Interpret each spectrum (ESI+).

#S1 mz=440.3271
100.1121  14% = C6H14N+; 216.1384  13% = C14H18NO+; 225.1962  100% = C13H25N2O+
Call: Tentative composition C27H42N3O2+. It comes off at 4.2 min.

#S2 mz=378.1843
117.0699  48% = C9H9+; 230.0964  3%; 243.1041  4%; 244.1122  48% = C18H14N+; 246.0809  4%; 360.1748  100% = C27H22N+ (loss of H2O)
Call: Tentative composition C27H24NO+. Another ion of the same compound would help confirm this. It comes off at 4.0 min.

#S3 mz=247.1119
91.0543  33% = C7H7+; 109.0649  9% = C7H9O+; 115.0542  34% = C9H7+; 117.0699  100% = C9H9+; 124.0870  44%; 131.0493  19% = C9H7O+; 219.1166  29% = C17H15+ (loss of CO); 229.1016  68% = C18H13+ (loss of H2O); 230.0882  7%; 247.1118  54% = C18H15O+ (precursor)
Call: Ion C18H15O+, likely [M+H]+ of C18H14O; structure open. It comes off at 4.1 min.

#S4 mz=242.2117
81.0700  5% = C6H9+; 83.0857  5% = C6H11+; 90.0914  6% = C4H12NO+; 95.0856  12% = C7H11+; 97.1013  5% = C7H13+; 109.1010  3% = C8H13+; 148.0215  16%; 161.1325  4% = C12H17+ (loss of C2H11NO2); 214.2166  6% = C13H28NO+ (loss of CO); 242.2115  100% = C14H28NO2+ (precursor)
Call: Composition C14H28NO2+; not identified further. It comes off at 4.4 min.

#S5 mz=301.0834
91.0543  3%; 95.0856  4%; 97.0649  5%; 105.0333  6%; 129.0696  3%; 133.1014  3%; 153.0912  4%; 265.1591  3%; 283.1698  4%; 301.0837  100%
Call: Composition C18H14NaO3+; not identified further. Another ion of the same compound would help confirm this. It comes off at 4.0 min.

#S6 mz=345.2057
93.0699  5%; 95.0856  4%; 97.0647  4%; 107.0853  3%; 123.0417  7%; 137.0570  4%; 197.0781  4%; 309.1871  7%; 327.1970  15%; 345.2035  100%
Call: Fragments with one fitting formula: 107.0853 C8H11+, 95.0856 C7H11+, 93.0699 C7H9+. No formula scored well. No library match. It comes off at 4.1 min.

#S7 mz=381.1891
93.0698  7% = C7H9+; 105.0702  8% = C8H9+; 121.1012  16% = C9H13+; 123.0421  8% = C5H8NaO2+; 161.1327  22% = C12H17+; 193.0844  8% = C9H14NaO3+; 209.0776  7% = C9H14NaO4+; 261.1461  15% = C14H22NaO3+; 321.1677  52% = C16H26NaO5+ (loss of C2H4O2); 381.1902  100% = C18H30NaO7+ (precursor)
Call: Ion C18H30NaO7+, likely [M+Na]+ of C18H30O7; structure open. This scan alone may not settle the call. It comes off at 4.3 min.

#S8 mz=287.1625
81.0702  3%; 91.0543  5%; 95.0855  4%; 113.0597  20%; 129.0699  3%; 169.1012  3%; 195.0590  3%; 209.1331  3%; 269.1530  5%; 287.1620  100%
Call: Mass differences fit H2O to 269.1530. Candidate ion formulas, none certain: C18H23O3+ 0.86. Under C18H23O3+: fragment formulas: 269.1530 C18H21O2+, 209.1331 C16H17+, 169.1012 C13H13+, 129.0699 C10H9+, 113.0597 C6H9O2+, 95.0855 C7H11+, 91.0543 C7H7+, 81.0702 C6H9+. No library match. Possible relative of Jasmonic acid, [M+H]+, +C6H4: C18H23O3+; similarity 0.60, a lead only. It comes off at 4.2 min.

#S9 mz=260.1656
84.0445  16% = C4H6NO+; 100.1121  11% = C6H14N+; 105.0336  6% = C7H5O+; 107.0490  4% = C7H7O+; 133.0647  11% = C9H9O+; 154.1226  8% = C9H16NO+; 161.0598  100% = C10H9O2+ (loss of C6H13N); 166.1227  28% = C10H16NO+ (loss of C6H6O); 260.1655  35% = C16H22NO2+ (precursor)
Call: Tentative composition C16H22NO2+. It comes off at 4.2 min.

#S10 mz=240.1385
79.0545  7% = C6H7+ from *c1ccccc1; 91.0543  100% = C7H7+ benzyl/tropylium; 95.0855  5% = C7H11+; 105.0335  92% = C7H5O+ benzoyl; 119.0856  36% = C9H11+ from *C(C)Cc1ccccc1; 122.0600  63% = C7H8NO+ from *NC(=O)c1ccccc1; 240.1384  49% = C16H18NO+ (precursor)
Call: [M+H]+ of C16H17NO, probably N-[(2R)-1-phenylpropan-2-yl]benzamide, CC(Cc1ccccc1)NC(=O)c1ccccc1. Class: Benzene and substituted derivatives. It comes off at 4.3 min.
Ranked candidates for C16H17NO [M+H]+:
N-[(2R)-1-phenylpropan-2-yl]benzamide, CC(Cc1ccccc1)NC(=O)c1ccccc1 70%
none of these 30%

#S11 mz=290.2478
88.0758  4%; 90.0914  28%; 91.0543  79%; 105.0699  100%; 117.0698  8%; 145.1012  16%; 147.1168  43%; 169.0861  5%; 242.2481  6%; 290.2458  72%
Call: Candidate ion formulas, none certain: C19H32NO+ 0.68. Top candidate: [M+H]+ of C19H31NO. Under C19H32NO+: peaks explained: 147.1168 C11H15+, 145.1012 C11H13+, 117.0698 C9H9+, 105.0699 C8H9+, 91.0543 C7H7+, 90.0914 C4H12NO+. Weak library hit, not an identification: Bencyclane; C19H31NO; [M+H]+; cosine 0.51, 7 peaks. It comes off at 4.4 min.

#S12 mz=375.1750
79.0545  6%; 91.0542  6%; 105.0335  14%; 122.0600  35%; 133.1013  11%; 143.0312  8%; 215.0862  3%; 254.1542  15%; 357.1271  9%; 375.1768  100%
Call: Fragments with one fitting formula: 133.1013 C10H13+, 91.0542 C7H7+, 79.0545 C6H7+. Commonly read as 91.0542 (benzyl or tropylium), though other structures fit. No formula scored well. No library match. It comes off at 4.3 min.

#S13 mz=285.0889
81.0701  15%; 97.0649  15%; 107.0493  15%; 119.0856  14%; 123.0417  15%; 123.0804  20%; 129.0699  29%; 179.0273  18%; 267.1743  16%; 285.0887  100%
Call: Composition C18H14NaO2+; not identified further. Another ion of the same compound would help confirm this. It comes off at 4.3 min.

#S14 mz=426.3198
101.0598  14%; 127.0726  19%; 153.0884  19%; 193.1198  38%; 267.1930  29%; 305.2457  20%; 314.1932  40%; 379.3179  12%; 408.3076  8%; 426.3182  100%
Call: Candidate ion formulas, none certain: C22H45NNaO5+ 0.16. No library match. It comes off at 4.0 min.

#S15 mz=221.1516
79.0545  79% = C6H7+; 90.9767  22%; 93.0699  12% = C7H9+; 95.0855  17% = C7H11+; 105.0699  17% = C8H9+; 119.0855  43% = C9H11+; 121.1012  17% = C9H13+; 139.0866  100%; 145.1012  28%; 176.1071  25%
Call: Tentative composition C12H22NaO2+. The call may need more than this one scan. It comes off at 4.2 min.

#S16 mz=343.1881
83.0856  38% = C6H11+; 95.0856  17% = C7H11+; 98.9842  50% = H4O4P+; 101.0963  36% = C6H13O+; 123.0419  16%; 125.0001  18% = C2H6O4P+; 143.0105  51% = C2H8O5P+; 199.0726  14% = C6H16O5P+; 243.0993  58% = C8H20O6P+; 343.1887  100% = C14H32O7P+ (precursor)
Call: Tentatively bis(2-butoxyethyl) 2-hydroxyethyl phosphate, CCCCOCCOP(=O)(OCCO)OCCOCCCC or a related isomer (C14H31O7P, [M+H]+). This scan alone may not settle the call. It comes off at 4.1 min.
Ranked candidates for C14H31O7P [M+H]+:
bis(2-butoxyethyl) 2-hydroxyethyl phosphate, CCCCOCCOP(=O)(OCCO)OCCOCCCC 16%
none of these 84%

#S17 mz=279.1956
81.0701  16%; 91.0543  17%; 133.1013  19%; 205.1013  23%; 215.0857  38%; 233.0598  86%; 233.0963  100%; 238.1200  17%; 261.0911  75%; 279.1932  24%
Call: Composition C17H27O3+; not identified further. Much of the strong signal is not assigned to this ion. It comes off at 4.3 min.

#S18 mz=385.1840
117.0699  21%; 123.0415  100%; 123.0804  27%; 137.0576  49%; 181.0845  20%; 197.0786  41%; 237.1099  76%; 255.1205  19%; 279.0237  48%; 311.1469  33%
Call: Fragments with one fitting formula: 117.0699 C9H9+. Candidate ion formulas, none certain: C17H30NaO8+ 0.15. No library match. It comes off at 4.3 min.

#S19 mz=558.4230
99.0804  6% = C6H11O+; 115.0755  15% = C6H11O2+; 117.0910  100% = C6H13O2+; 175.1329  36% = C9H19O3+; 225.1961  6%; 233.1746  15% = C12H25O4+; 291.2172  5% = C15H31O5+; 334.1817  5%; 447.3446  4%; 541.3971  5% = C27H57O10+ (loss of NH3)
Call: [M+NH4]+ of C27H56O10; best candidate, uncertain: PPG (9), CC(O)COC(C)COC(C)COC(C)COC(C)COC(C)COC(C)COC(C)COC(C)CO. It comes off at 4.2 min.
Ranked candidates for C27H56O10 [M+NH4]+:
PPG (9), CC(O)COC(C)COC(C)COC(C)COC(C)COC(C)COC(C)COC(C)COC(C)CO 66%
none of these 34%

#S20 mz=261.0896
105.0336  8% = C7H5O+; 107.0494  5% = C7H7O+; 205.1004  5% = C16H13+ (loss of C2O2); 215.0856  25% = C17H11+ (loss of CH2O2); 219.0797  4% = C16H11O+ (loss of C2H2O); 233.0958  11% = C17H13O+ (loss of CO); 243.0801  23% = C18H11O+ (loss of H2O); 243.1371  5%; 244.0870  4%; 261.0899  100% = C18H13O2+ (precursor)
Call: Tentative composition C18H13O2+. It comes off at 4.1 min.

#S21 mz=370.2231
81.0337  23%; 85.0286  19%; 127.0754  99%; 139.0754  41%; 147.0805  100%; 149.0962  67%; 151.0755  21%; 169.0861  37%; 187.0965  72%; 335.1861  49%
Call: Mass differences fit H2O + NH3 to 335.1861. Candidate ion formulas, none certain: C19H32NO6+ 0.80. Under C19H32NO6+: fragment formulas: 335.1861 C19H27O5+, 187.0965 C9H15O4+, 169.0861 C9H13O3+, 151.0755 C9H11O2+, 149.0962 C10H13O+, 147.0805 C10H11O+, 139.0754 C8H11O2+, 127.0754 C7H11O2+, 85.0286 C4H5O2+, 81.0337 C5H5O+. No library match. It comes off at 4.3 min.

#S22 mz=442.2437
97.0652  3% = C6H9O+; 119.0857  3% = C9H11+; 123.0415  4% = C5H8NaO2+; 124.0450  2%; 140.0682  5% = C5H11NNaO2+; 226.0688  36% = C8H13NNaO5+; 341.1951  2%; 389.1186  3%; 424.2301  21% = C20H35NNaO7+ (loss of H2O); 442.2429  100% = C20H37NNaO8+ (precursor)
Call: Tentative composition C20H37NNaO8+. Another ion of the same compound would help confirm this. It comes off at 4.1 min.

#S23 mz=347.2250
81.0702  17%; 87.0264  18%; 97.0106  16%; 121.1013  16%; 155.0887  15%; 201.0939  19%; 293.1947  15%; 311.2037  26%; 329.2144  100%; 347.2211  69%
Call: Mass differences fit H2O to 329.2144, 2 H2O to 311.2037, 3 H2O to 293.1947. Candidate ion formulas, none certain: C18H35O4S+ 0.70. Top candidate: [M+H]+ of C18H34O4S. Under C18H35O4S+: fragment formulas: 329.2144 C18H33O3S+, 311.2037 C18H31O2S+, 293.1947 C18H29OS+, 201.0939 C10H17O2S+, 155.0887 C9H15S+, 121.1013 C9H13+, 97.0106 C5H5S+, 87.0264 C4H7S+, 81.0702 C6H9+. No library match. It comes off at 4.3 min.

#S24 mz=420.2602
84.0445  10% = C4H6NO+; 96.0444  5% = C5H6NO+; 98.0600  7% = C5H8NO+; 126.0550  34% = C6H8NO2+; 138.0549  100% = C7H8NO2+; 144.0655  16% = C6H10NO3+; 168.0656  30% = C8H10NO3+; 186.0761  27% = C8H12NO4+; 204.0869  9% = C8H14NO5+; 219.0805  7% = C16H11O+
Call: Ion C20H38NO8+, likely [M+H]+ of C20H37NO8; structure open. It comes off at 4.1 min.
Ranked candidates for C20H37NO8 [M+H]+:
CC(=O)N(C(=O)CCCCCCCCCCCO)C1C(O)OC(CO)C(O)C1O (in silico) 12%
CC(=O)NC1C(OCCCCCCCCCCCC(=O)O)OC(CO)C(O)C1O (in silico) 3%
none of these 85%

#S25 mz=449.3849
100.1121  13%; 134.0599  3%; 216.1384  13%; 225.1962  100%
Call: The ion at 225.1962 would be the monomer if this is a proton-bound dimer. Fragments with one fitting formula: 100.1121 C6H14N+. Candidate ion formulas, none certain: C26H49N4O2+ 0.32. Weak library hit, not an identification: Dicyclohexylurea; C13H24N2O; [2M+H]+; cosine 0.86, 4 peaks. It comes off at 4.2 min.

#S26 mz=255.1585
100.0757  20%; 101.0791  11%; 109.1013  20% = C8H13+; 137.0962  8% = C9H13O+; 139.0753  14% = C8H11O2+; 149.1326  12% = C11H17+; 151.1482  10% = C11H19+; 167.1432  9% = C11H19O+ (loss of C3H4O3); 195.1380  100% = C12H19O2+ (loss of C2H4O2); 255.1578  27% = C14H23O4+ (precursor)
Call: Ion C14H23O4+, likely [M+H]+ of C14H22O4; structure open. It comes off at 4.2 min.

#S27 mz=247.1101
91.0543  50% = C7H7+; 103.0543  54% = C8H7+; 115.0543  32% = C9H7+; 117.0699  59% = C9H9+; 119.0492  13% = C8H7O+; 131.0492  64% = C9H7O+; 165.0482  49%; 219.1170  51% = C17H15+ (loss of CO); 229.1013  100% = C18H13+ (loss of H2O); 247.1104  13% = C18H15O+ (precursor)
Call: Ion C18H15O+, likely [M+H]+ of C18H14O; structure open. It comes off at 4.4 min.

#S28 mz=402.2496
84.0445  10% = C4H6NO+; 96.0443  6% = C5H6NO+; 97.0646  5% = C6H9O+; 98.0600  8% = C5H8NO+; 123.0803  8% = C8H11O+; 126.0550  42% = C6H8NO2+; 138.0549  100% = C7H8NO2+; 144.0656  20% = C6H10NO3+; 168.0656  31% = C8H10NO3+; 186.0764  21% = C8H12NO4+
Call: Ion C20H36NO7+, likely [M+H]+ of C20H35NO7; structure open. It comes off at 4.1 min.

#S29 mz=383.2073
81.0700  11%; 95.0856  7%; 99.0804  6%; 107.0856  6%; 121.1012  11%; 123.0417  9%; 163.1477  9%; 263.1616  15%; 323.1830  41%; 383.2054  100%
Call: Fragments with one fitting formula: 163.1477 C12H19+, 121.1012 C9H13+, 107.0856 C8H11+, 95.0856 C7H11+, 81.0700 C6H9+. No formula scored well. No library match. It comes off at 4.1 min.

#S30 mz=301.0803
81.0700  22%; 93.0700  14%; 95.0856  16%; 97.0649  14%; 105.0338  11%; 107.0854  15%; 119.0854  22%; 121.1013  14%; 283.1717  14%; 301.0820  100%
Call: Fragments with one fitting formula: 121.1013 C9H13+, 119.0854 C9H11+, 107.0854 C8H11+, 95.0856 C7H11+, 93.0700 C7H9+, 81.0700 C6H9+. No formula scored well. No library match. It comes off at 4.1 min.

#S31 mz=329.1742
91.0545  3% = C7H7+; 105.0337  4% = C7H5O+; 109.1014  4% = C8H13+; 117.0704  3% = C9H9+; 123.0418  3%; 148.0393  5%; 230.1181  6%; 247.1322  4% = C15H19O3+ (loss of C5H6O); 261.1446  5%; 329.1735  100% = C20H25O4+ (precursor)
Call: Tentative composition C20H25O4+. This scan alone may not settle the call. It comes off at 4.4 min.

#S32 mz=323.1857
107.0492  61% = C7H7O+; 121.0648  9% = C8H9O+; 133.0648  25% = C9H9O+; 145.0648  12% = C10H9O+; 145.1012  8% = C11H13+; 147.0804  28% = C10H11O+; 149.0598  13% = C9H9O2+; 163.1118  13% = C11H15O+; 173.0962  79% = C12H13O+; 191.1067  100% = C12H15O2+
Call: Ion C18H27O5+, likely [M+H]+ of C18H26O5; structure open. It comes off at 4.1 min.

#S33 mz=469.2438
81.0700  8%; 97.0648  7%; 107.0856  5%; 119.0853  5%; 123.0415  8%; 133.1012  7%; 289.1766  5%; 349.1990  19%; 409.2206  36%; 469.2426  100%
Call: Fragments with one fitting formula: 133.1012 C10H13+, 119.0853 C9H11+, 107.0856 C8H11+, 81.0700 C6H9+. No formula scored well. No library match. It comes off at 4.4 min.

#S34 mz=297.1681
81.0700  19% = C6H9+; 95.0855  23% = C7H11+; 121.1011  15% = C9H13+; 123.0804  37% = C8H11O+; 141.0910  23% = C8H13O2+; 191.1063  17% = C12H15O2+; 214.9945  81%; 237.1461  18%; 262.0941  17%; 297.1690  100% = C16H25O5+ (precursor)
Call: Tentative composition C16H25O5+. The call may need more than this one scan. It comes off at 4.3 min.

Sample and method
Source: Marinobacter
Instrument: Q Exactive
Preparation in this study: C18 reversed-phase UHPLC on a Thermo Q Exactive, positive polarity data-dependent MS/MS.
Dataset: Bacterial inhibitory zone exp 20190118
Keywords: bacteria
Repository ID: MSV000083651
